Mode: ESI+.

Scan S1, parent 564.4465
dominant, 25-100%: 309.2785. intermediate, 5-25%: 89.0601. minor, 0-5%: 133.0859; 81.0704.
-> [M+NH4]+ of C30H58O8; probably CCCCCCCCC=CCCCCCCCC(=O)OCCOCCOCCOCCOCCOCCO or a near isomer.
Candidates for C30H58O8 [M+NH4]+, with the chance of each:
- 72% CCCCCCCCC=CCCCCCCCC(=O)OCCOCCOCCOCCOCCOCCO
- 28% none of these
Peak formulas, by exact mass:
- 309.2785 C20H37O2+

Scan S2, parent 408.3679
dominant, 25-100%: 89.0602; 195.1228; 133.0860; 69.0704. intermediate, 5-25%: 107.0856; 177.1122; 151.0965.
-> Tentatively 2-[2-[2-(2-tetradecoxyethoxy)ethoxy]ethoxy]ethanol, CCCCCCCCCCCCCCOCCOCCOCCOCCO or a related isomer (C22H46O5, [M+NH4]+).
Candidates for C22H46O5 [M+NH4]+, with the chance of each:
- 63% 2-[2-[2-(2-tetradecoxyethoxy)ethoxy]ethoxy]ethanol, CCCCCCCCCCCCCCOCCOCCOCCOCCO
- 37% none of these
Peak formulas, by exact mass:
- 69.0704 C5H9+
- 107.0856 C8H11+
- 151.0965 C6H15O4+
- 195.1228 C8H19O5+

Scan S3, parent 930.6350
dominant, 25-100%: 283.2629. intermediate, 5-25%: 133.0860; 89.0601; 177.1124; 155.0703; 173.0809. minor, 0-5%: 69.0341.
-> Tentative composition C46H92NO17+.
Candidates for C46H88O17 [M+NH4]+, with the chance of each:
- 18% CCCCCCCCCCCCCCCC(=O)OCCOCCOCCOCCOCCOCCOCCOCCOCCOCCOCCOCCOC(=O)CCCCC(=O)O
- 82% none of these
Peak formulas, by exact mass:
- 89.0601 C4H9O2+
- 133.0860 C6H13O3+
- 155.0703 C8H11O3+
- 173.0809 C8H13O4+
- 177.1124 C8H17O4+
- 283.2629 C18H35O2+

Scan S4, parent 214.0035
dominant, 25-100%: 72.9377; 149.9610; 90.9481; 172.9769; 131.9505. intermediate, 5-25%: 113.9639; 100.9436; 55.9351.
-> Reads as inorganic or metal-containing ion.

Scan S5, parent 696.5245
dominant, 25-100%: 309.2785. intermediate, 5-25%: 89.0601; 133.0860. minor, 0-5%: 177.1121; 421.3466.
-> Tentatively CCCCCCCCC=CCCCCCCCC(=O)OCCOCCOCCOCCOCCOCCOCCOCCOCCO or a related isomer (C36H70O11, [M+NH4]+). Likely class: Fatty Acyls.
Candidates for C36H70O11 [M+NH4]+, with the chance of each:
- 64% CCCCCCCCC=CCCCCCCCC(=O)OCCOCCOCCOCCOCCOCCOCCOCCOCCO
- 36% none of these
Peak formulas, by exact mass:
- 89.0601 C4H9O2+
- 133.0860 C6H13O3+
- 309.2785 C20H37O2+

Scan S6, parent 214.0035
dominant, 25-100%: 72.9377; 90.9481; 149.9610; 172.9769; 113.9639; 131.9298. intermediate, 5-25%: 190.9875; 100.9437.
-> Reads as inorganic or metal-containing ion.

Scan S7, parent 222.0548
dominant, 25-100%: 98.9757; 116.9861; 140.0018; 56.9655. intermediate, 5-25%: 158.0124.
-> Probably not a sample metabolite as such: calcium adduct ion, CaC8H12N3O2+.

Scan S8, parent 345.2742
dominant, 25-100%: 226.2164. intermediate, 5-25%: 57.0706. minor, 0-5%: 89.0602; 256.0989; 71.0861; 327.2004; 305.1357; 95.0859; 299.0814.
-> Tentatively CCCCCCCCCCCC(=O)NCCN(CCO)CC(=O)O or a related isomer (C18H36N2O4, [M+H]+).
Candidates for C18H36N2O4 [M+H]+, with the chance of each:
- 66% CCCCCCCCCCCC(=O)NCCN(CCO)CC(=O)O
- 34% none of these
Peak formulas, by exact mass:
- 57.0706 C4H9+
- 226.2164 C14H28NO+

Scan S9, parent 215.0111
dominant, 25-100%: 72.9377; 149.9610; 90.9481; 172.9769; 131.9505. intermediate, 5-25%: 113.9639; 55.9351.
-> Reads as inorganic or metal-containing ion.

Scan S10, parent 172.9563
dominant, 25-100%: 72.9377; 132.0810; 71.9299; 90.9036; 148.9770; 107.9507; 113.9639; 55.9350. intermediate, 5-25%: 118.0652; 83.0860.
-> Reads as inorganic or metal-containing ion.

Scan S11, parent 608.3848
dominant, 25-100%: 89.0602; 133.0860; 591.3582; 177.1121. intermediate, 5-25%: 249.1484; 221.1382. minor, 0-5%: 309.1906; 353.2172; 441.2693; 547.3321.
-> Likely HO-PEG13-OH, OCCOCCOCCOCCOCCOCCOCCOCCOCCOCCOCCOCCOCCO (C26H54O14, [M+NH4]+). Likely class: Organooxygen compounds.
Candidates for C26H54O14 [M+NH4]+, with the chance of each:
- 84% HO-PEG13-OH, OCCOCCOCCOCCOCCOCCOCCOCCOCCOCCOCCOCCOCCO
- 16% none of these
Peak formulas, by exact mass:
- 89.0602 C4H9O2+ from *CCOCCO
- 133.0860 C6H13O3+ from *CCOCCOCCO
- 177.1121 C8H17O4+ from *CCOCCOCCOCCO
- 221.1382 C10H21O5+ from *CCOCCOCCOCCOCCO
- 249.1484 C15H21O3+
- 309.1906 C14H29O7+ from *CCOCCOCCOCCOCCOCCOCCO
- 591.3582 C26H55O14+

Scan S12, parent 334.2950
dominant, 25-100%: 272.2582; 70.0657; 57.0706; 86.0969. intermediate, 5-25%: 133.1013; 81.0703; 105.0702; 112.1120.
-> Tentative composition C18H40NO4+.
Candidates, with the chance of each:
- 14% 9,18-dihydroxyoctadecanoic acid, O=C(O)CCCCCCCC(O)CCCCCCCCCO as [M+NH4]+
- 5% 2-[2-hydroxyethoxy(tetradecyl)amino]oxyethanol, CCCCCCCCCCCCCCN(OCCO)OCCO as [M+H]+
- 4% 10,18-dihydroxyoctadecanoic acid, O=C(O)CCCCCCCCC(O)CCCCCCCCO as [M+NH4]+
- 3% 2-[2-[decyl-[2-(2-hydroxyethoxy)ethyl]amino]ethoxy]ethanol, CCCCCCCCCCN(CCOCCO)CCOCCO as [M+H]+
- 74% none of these
Peak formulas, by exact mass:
- 57.0706 C4H9+
- 70.0657 C4H8N+
- 81.0703 C6H9+
- 86.0969 C5H12N+
- 105.0702 C8H9+
- 112.1120 C7H14N+
- 133.1013 C10H13+
- 272.2582 C16H34NO2+

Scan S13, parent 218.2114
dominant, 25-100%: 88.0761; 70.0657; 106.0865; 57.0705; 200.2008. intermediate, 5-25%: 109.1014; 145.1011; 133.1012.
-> [M+H]+ of C12H27NO2; best candidate, uncertain: 2-[2-hydroxyethyl(octyl)amino]ethanol, CCCCCCCCN(CCO)CCO. Likely class: Organonitrogen compounds.
Candidates, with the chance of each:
- 58% 2-[2-hydroxyethyl(octyl)amino]ethanol, CCCCCCCCN(CCO)CCO as [M+H]+
- 7% Dodecanoic acid, CCCCCCCCCCCC(=O)O as [M+NH4]+
- 35% none of these
Peak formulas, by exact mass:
- 57.0705 C4H9+
- 70.0657 C4H8N+
- 88.0761 C4H10NO+
- 106.0865 C4H12NO2+
- 109.1014 C8H13+
- 200.2008 C12H26NO+

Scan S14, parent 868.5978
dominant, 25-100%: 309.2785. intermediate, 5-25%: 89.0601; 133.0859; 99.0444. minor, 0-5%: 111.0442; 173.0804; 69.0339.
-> Likely formula C44H82O15 ([M+NH4]+, ion C44H86NO15+).
Candidates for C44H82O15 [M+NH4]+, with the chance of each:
- 17% CCCCCCCCC=CCCCCCCCC(=O)OCCOCCOCCOCCOCCOCCOCCOCCOCCOCCOC(=O)CCCCC(=O)O (in silico)
- 83% none of these
Peak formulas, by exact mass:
- 89.0601 C4H9O2+
- 99.0444 C5H7O2+
- 111.0442 C6H7O2+
- 133.0859 C6H13O3+
- 173.0804 C8H13O4+
- 309.2785 C20H37O2+

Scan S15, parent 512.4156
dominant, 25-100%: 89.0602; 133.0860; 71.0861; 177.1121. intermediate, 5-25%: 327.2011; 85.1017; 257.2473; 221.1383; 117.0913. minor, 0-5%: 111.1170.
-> Tentatively Dodecylheptaglycol, CCCCCCCCCCCCOCCOCCOCCOCCOCCOCCOCCO or a related isomer (C26H54O8, [M+NH4]+). Likely class: Organooxygen compounds.
Candidates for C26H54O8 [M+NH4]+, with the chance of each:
- 51% Dodecylheptaglycol, CCCCCCCCCCCCOCCOCCOCCOCCOCCOCCOCCO
- 49% none of these
Peak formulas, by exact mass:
- 71.0861 C5H11+
- 85.1017 C6H13+
- 89.0602 C4H9O2+
- 117.0913 C6H13O2+
- 133.0860 C6H13O3+
- 177.1121 C8H17O4+
- 221.1383 C10H21O5+
- 257.2473 C16H33O2+
- 327.2011 C14H31O8+

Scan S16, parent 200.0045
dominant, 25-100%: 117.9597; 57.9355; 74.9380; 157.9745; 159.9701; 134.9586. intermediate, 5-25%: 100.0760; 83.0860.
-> Reads as inorganic or metal-containing ion.

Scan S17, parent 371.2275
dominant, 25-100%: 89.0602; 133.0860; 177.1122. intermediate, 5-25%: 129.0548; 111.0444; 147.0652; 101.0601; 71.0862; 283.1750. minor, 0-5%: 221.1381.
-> Likely Octaethylene glycol, OCCOCCOCCOCCOCCOCCOCCOCCO (C16H34O9, [M+H]+). Likely class: Organooxygen compounds.
Candidates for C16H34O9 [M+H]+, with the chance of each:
- 89% Octaethylene glycol, OCCOCCOCCOCCOCCOCCOCCOCCO
- 11% none of these
Peak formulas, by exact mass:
- 71.0862 C5H11+
- 89.0602 C4H9O2+ from *CCOCCO
- 101.0601 C5H9O2+
- 111.0444 C6H7O2+
- 129.0548 C6H9O3+
- 133.0860 C6H13O3+ from *CCOCCOCCO
- 147.0652 C6H11O4+
- 177.1122 C8H17O4+ from *CCOCCOCCOCCO
- 221.1381 C10H21O5+ from *CCOCCOCCOCCOCCO
- 283.1750 C12H27O7+ from *OCCOCCOCCOCCOCCOCCO

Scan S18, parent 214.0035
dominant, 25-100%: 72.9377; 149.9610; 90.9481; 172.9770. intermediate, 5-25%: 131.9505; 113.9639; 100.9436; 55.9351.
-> Reads as inorganic or metal-containing ion.

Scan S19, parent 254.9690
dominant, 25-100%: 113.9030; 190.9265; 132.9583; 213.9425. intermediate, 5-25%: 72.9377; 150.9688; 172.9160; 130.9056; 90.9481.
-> Reads as inorganic or metal-containing ion.

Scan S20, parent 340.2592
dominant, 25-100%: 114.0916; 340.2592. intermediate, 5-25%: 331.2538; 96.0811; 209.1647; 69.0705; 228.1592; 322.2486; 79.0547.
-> [M+H]+ of C18H33N3O3; best candidate, uncertain: O=C1CCCCCNC(=O)CCCCCNC(=O)CCCCCN1.
Candidates, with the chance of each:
- 68% O=C1CCCCCNC(=O)CCCCCNC(=O)CCCCCN1 as [M+H]+
- 5% 6-[6-(6-aminohexanoylamino)hexanoylamino]hexanoic acid, NCCCCCC(=O)NCCCCCC(=O)NCCCCCC(=O)O as [M+H-H2O]+
- 27% none of these
Peak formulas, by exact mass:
- 69.0705 C5H9+
- 79.0547 C6H7+
- 96.0811 C6H10N+
- 114.0916 C6H12NO+
- 209.1647 C12H21N2O+
- 228.1592 C12H22NO3+
- 322.2486 C18H32N3O2+
- 340.2592 C18H34N3O3+ (precursor)

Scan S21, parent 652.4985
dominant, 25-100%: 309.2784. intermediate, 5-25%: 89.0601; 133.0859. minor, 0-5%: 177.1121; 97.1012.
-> Tentatively CCCCCCCCC=CCCCCCCCC(=O)OCCOCCOCCOCCOCCOCCOCCOCCO or a related isomer (C34H66O10, [M+NH4]+).
Candidates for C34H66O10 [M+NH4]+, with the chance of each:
- 57% CCCCCCCCC=CCCCCCCCC(=O)OCCOCCOCCOCCOCCOCCOCCOCCO
- 43% none of these
Peak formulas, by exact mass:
- 309.2784 C20H37O2+
